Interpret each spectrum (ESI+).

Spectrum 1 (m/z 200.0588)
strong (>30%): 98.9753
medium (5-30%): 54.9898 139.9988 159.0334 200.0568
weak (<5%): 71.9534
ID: Probably not a sample metabolite as such: calcium adduct ion, CaC7H14NO3+. (p = 0.58). RT = 59 s

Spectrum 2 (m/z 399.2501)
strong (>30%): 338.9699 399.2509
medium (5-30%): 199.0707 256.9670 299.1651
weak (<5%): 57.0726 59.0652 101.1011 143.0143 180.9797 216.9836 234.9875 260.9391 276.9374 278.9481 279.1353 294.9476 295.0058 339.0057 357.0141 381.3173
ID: Tentative composition C18H40O7P+. RT = 79 s

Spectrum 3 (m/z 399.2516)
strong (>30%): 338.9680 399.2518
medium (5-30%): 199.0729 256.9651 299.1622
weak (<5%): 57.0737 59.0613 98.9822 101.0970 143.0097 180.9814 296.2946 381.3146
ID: Tentative composition C18H40O7P+. RT = 96 s

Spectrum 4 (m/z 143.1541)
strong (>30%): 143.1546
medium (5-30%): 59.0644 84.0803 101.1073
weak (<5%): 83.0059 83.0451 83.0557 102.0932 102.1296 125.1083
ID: Ion C8H19N2+, likely [M+H]+ of C8H18N2; structure open. RT = 136 s

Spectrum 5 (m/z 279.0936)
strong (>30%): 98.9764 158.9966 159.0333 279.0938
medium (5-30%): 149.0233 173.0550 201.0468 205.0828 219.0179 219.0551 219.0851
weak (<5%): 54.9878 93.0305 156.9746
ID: Likely metal adduct ion. (p = 0.56). RT = 137 s

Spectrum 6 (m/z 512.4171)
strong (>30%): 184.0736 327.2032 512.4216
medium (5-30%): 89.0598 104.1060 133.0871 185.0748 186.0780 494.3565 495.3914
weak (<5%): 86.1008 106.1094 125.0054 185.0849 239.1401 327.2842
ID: Low-mass fragments fit 104.1060 C5H14NO+, 89.0598 C4H9O2+. Commonly read as 104.1060 (choline), though other structures fit. RT = 137 s

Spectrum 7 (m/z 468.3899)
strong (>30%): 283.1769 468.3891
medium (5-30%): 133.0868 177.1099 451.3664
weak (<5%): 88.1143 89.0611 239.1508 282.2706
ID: [M+NH4]+ of C24H50O7; a weak lead is Hexaethylene glycol monododecyl ether, CCCCCCCCCCCCOCCOCCOCCOCCOCCOCCO or something close to it. Class: Organooxygen compounds. (p = 0.51). RT = 145 s.
Annotated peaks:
- 239.1508: C10H23O6+
- 283.1769: C12H27O7+
- 451.3664: C24H51O7+ (loss of NH3)
- 468.3891: C24H54NO7+ precursor
Structure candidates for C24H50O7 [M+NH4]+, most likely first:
- Hexaethylene glycol monododecyl ether, CCCCCCCCCCCCOCCOCCOCCOCCOCCOCCO 27%
- CCCCCCCCCCC(C)OCCOCCOCCOCCOCCOCCO (in silico) 4%
- CCCCCCCC(CCCC)OCCOCCOCCOCCOCCOCCO 3%
- other 66%

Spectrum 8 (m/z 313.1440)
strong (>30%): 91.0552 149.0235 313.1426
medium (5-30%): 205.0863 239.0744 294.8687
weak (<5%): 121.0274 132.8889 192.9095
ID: [M+H]+ of C19H20O4; probably Benzyl butyl phthalate, CCCCOC(=O)c1ccccc1C(=O)OCc1ccccc1 or a near isomer. (p = 0.81). RT = 155 s.
Annotated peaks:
- 91.0552: C7H7+
- 121.0274: C7H5O2+
- 149.0235: C8H5O3+
- 205.0863: C12H13O3+
- 313.1426: C19H21O4+ precursor
Structure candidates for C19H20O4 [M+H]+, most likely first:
- Benzyl butyl phthalate, CCCCOC(=O)c1ccccc1C(=O)OCc1ccccc1 45%
- other 55%

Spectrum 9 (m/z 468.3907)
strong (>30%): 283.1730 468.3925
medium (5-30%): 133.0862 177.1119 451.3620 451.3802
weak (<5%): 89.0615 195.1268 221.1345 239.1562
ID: [M+NH4]+ of C24H50O7; a weak lead is Hexaethylene glycol monododecyl ether, CCCCCCCCCCCCOCCOCCOCCOCCOCCOCCO or something close to it. Class: Organooxygen compounds. (p = 0.51). RT = 156 s.
Annotated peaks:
- 283.1730: C12H27O7+
- 451.3620: C24H51O7+ (loss of NH3)
- 468.3925: C24H54NO7+ precursor
Structure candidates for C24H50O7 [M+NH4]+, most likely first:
- Hexaethylene glycol monododecyl ether, CCCCCCCCCCCCOCCOCCOCCOCCOCCOCCO 27%
- CCCCCCCCCCC(C)OCCOCCOCCOCCOCCOCCO (in silico) 4%
- CCCCCCCC(CCCC)OCCOCCOCCOCCOCCOCCO 3%
- other 66%

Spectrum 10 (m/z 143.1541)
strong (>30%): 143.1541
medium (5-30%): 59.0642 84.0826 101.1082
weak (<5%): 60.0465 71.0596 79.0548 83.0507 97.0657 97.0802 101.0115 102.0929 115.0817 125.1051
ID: Ion C8H19N2+, likely [M+H]+ of C8H18N2; structure open. Class: Organonitrogen compounds. (p = 0.86). RT = 165 s.
Annotated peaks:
- 84.0826: C5H10N+ (loss of C3H9N)
- 101.1082: C5H13N2+ (loss of C3H6)
- 143.1541: C8H19N2+ precursor
Structure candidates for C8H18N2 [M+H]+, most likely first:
- N,N'-di(propan-2-yl)ethene-1,2-diamine, CC(C)NC=CNC(C)C 6%
- N,N'-di(propan-2-yl)ethanimidamide, CC(=NC(C)C)NC(C)C 6%
- other 88%

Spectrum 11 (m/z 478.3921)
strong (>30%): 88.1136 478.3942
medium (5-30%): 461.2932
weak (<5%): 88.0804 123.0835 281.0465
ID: Tentative composition C29H52NO4+. This scan alone may not settle the call. (p = 0.85). RT = 184 s.
Annotated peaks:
- 88.1136: C5H14N+
- 478.3942: C29H52NO4+ precursor

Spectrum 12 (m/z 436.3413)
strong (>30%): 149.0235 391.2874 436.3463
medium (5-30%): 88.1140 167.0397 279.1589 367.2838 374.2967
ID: Ion C26H46NO4+, likely [M+NH4]+ of C26H42O4; structure open. Class: Benzene and substituted derivatives. (p = 0.90). RT = 192 s.
Annotated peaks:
- 149.0235: C8H5O3+
- 279.1589: C16H23O4+
- 367.2838: C22H39O4+ (loss of C4H7N)
- 391.2874: C24H39O4+ (loss of C2H7N)
- 436.3463: C26H46NO4+ precursor

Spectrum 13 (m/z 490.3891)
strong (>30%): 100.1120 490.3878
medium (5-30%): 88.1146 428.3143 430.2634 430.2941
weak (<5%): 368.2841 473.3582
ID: Tentative composition C30H52NO4+. This scan alone may not settle the call. (p = 0.72). RT = 192 s.
Annotated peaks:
- 100.1120: C6H14N+
- 368.2841: C21H38NO4+
- 428.3143: C27H42NO3+ (loss of C3H10O)
- 473.3582: C30H49O4+ (loss of NH3)
- 490.3878: C30H52NO4+ precursor

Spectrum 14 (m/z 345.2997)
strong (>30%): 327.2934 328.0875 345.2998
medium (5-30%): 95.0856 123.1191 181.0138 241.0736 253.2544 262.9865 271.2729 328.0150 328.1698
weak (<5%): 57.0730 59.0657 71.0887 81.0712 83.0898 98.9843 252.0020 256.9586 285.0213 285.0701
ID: Ion C20H41O4+, likely [M+H]+ of C20H40O4; structure open. Class: Glycerolipids. (p = 0.90). RT = 196 s.
Annotated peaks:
- 95.0856: C7H11+
- 253.2544: C17H33O+ (loss of C3H8O3)
- 327.2934: C20H39O3+ (loss of H2O)
- 345.2998: C20H41O4+ precursor

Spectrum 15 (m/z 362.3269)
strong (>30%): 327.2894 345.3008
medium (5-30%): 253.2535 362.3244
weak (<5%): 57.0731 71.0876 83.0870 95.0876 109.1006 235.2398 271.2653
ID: Probably MG 17:0, C20H40O4, as [M+NH4]+. (p = 0.83). RT = 196 s.
Annotated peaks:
- 253.2535: C17H33O+
- 327.2894: C20H39O3+ (loss of H2O + NH3)
- 345.3008: C20H41O4+ (loss of NH3)
- 362.3244: C20H44NO4+ precursor

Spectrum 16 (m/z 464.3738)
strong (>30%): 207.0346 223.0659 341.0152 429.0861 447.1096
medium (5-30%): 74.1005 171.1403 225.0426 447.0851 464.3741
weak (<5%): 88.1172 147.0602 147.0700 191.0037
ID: Likely siloxane background ion. (p = 0.95). RT = 196 s

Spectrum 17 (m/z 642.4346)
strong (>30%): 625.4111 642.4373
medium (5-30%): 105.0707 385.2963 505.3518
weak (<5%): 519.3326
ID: Tentative composition C38H60NO7+. (p = 0.51). RT = 293 s.
Annotated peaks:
- 105.0707: C8H9+
- 385.2963: C22H41O5+
- 505.3518: C30H49O6+
- 625.4111: C38H57O7+ (loss of NH3)
- 642.4373: C38H60NO7+ precursor
Structure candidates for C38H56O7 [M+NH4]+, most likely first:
- CCCCCCCCCCCCCCCC(=O)OCC(O)C1OC(c2ccc(C)cc2)OC2COC(c3ccc(C)cc3)OC21 (in silico) 10%
- other 90%

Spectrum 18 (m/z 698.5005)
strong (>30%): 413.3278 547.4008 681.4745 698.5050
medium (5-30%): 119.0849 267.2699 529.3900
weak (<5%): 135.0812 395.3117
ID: Tentative composition C42H68NO7+. (p = 0.64). RT = 352 s.
Annotated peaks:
- 119.0849: C9H11+
- 267.2699: C18H35O+
- 413.3278: C24H45O5+
- 529.3900: C33H53O5+
- 547.4008: C33H55O6+
- 681.4745: C42H65O7+ (loss of NH3)
- 698.5050: C42H68NO7+ precursor
Structure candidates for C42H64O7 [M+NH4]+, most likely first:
- CCCCCCCCCCCCCCCCCC(=O)OCC(O)C1OC(c2ccc(C)c(C)c2)OC2COC(c3ccc(C)c(C)c3)OC21 23%
- other 77%

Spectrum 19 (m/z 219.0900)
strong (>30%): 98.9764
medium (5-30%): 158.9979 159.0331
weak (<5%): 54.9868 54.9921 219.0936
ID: Likely metal adduct ion. (p = 0.71). RT = 400 s

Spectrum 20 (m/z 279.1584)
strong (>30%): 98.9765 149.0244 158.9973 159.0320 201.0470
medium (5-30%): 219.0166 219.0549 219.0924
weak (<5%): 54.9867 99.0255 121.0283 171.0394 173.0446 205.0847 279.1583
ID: Probably not a sample metabolite as such: calcium adduct ion, CaC10H27N2O4+. (p = 0.73). RT = 401 s

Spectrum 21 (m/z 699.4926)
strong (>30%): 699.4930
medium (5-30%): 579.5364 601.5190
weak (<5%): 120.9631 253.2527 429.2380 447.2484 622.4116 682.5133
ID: Ion C37H73NaO8P+, likely [M+Na]+ of C37H73O8P; structure open. Class: Glycerophospholipids. This scan alone may not settle the call. (p = 0.84). RT = 480 s.
Annotated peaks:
- 253.2527: C17H33O+
- 579.5364: C35H72NaO4+
- 601.5190: C37H70NaO4+ (loss of H3PO4)
- 699.4930: C37H73NaO8P+ precursor

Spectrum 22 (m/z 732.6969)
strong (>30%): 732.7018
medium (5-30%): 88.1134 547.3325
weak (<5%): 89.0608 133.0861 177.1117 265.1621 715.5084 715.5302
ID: Low-mass fragments fit 89.0608 C4H9O2+, 88.1134 C5H14N+. RT = 564 s

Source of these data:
Material: lipid standards
Method: positive mode
Run type: standard
Study: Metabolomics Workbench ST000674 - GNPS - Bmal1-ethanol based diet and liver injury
Keywords: Metabolomics Workbench, ST000674, MS analysis
